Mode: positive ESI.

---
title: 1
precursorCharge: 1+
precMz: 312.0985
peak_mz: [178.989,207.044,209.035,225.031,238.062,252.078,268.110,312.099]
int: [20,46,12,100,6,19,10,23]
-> Precursor loses C2H4O2 to 252.078. Candidate ion formulas, none certain: C16H14N3O4+, score 0.32. Retention 3.4 min.

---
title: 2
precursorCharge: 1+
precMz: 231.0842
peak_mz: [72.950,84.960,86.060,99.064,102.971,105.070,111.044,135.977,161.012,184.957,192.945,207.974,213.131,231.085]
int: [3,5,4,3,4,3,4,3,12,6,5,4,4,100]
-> Small ions: 105.070 C8H9+, 86.060 C4H8NO+. Retention 6.1 min.

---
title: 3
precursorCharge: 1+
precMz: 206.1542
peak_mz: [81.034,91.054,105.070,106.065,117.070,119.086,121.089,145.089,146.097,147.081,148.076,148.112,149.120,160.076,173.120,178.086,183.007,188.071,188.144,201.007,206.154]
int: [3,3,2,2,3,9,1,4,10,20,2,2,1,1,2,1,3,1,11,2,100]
ann: ["C5H5O+","C7H7+","C8H9+","C7H8N+","C9H9+","C9H11+",null,"C10H11N+•","C10H12N+","C10H11O+","C9H10NO+","C10H14N+",null,null,"C12H15N+•",null,null,null,"C13H18N+",null,"C13H20NO+ precursor"]
-> Ion formula C13H20NO+; adduct and structure open. A better scan would help confirm this. (p = 0.96). Retention 7.6 min.
Possible structures (probability): 12% CC(=O)c1ccc(CC[N+](C)(C)C)cc1 as [M]+ (in silico); 12% CCCNC1CCc2c(O)cccc2C1 as [M+H]+; 76% none of these

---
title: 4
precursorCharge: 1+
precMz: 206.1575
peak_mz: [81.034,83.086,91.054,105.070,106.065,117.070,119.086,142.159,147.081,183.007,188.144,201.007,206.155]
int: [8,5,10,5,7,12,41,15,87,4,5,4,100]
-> Small ions: 142.159 C9H20N+. Retention 7.7 min.

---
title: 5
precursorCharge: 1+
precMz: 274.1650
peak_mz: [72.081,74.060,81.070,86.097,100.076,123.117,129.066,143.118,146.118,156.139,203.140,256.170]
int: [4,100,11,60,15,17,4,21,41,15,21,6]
ann: ["C4H10N+","C3H8NO+","C6H9+","C5H12N+","C5H10NO+","C9H15+",null,null,"C7H16NO2+","C9H18NO+",null,null]
-> Ion C13H24NO5+, likely [M+H]+ of C13H23NO5; structure open. A better scan would help confirm this. (p = 0.85). Retention 7.8 min.
Possible structures for C13H23NO5 [M+H]+ (probability): 5% CC1(C)CC(OC(=O)CCC(=O)O)CC(C)(C)N1O; 4% CC(C(=O)O)C(=O)OC1CC(C)(C)N(O)C(C)(C)C1; 3% CC1(C)CC(O)CC(C)(C)N1C(CC(=O)O)C(=O)O; 88% none of these

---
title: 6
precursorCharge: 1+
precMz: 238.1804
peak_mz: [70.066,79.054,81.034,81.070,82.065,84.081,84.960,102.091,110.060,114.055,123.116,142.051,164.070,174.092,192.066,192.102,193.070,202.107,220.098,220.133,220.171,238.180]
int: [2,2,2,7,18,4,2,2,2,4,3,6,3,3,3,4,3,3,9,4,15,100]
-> Ion formula C14H24NO2+; adduct and structure open. Retention 7.9 min.

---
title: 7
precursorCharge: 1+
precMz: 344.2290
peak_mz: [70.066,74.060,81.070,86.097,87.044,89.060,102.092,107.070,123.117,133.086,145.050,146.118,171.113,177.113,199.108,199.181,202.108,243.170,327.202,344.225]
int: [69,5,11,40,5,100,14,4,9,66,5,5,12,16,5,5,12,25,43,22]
ann: [null,null,"C6H9+",null,"C4H7O2+","C4H9O2+",null,"C4H11O3+","C9H15+","C6H13O3+","C6H9O4+",null,null,"C8H17O4+",null,null,null,null,"C14H31O8+","C14H34NO8+ precursor"]
-> Ion formula C14H34NO8+; adduct and structure open. Likely class: Organooxygen compounds. (p = 1.00). Retention 8.0 min.

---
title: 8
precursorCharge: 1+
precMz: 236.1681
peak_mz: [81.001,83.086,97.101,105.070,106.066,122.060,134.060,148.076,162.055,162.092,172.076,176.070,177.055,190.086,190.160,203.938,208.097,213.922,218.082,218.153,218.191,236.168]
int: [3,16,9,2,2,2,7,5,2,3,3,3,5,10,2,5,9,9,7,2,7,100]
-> No confident match or formula. Retention 8.0 min.

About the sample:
Organism: Solanum lycopersicum
Mass spectrometer: Q Exactive
Material: Surface
Extract: moist swab (50% ethanol)
Method: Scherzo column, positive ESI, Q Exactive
Study: Tomato Endophyte Positive Mode
Tags: Tomato, Endophyte
Repository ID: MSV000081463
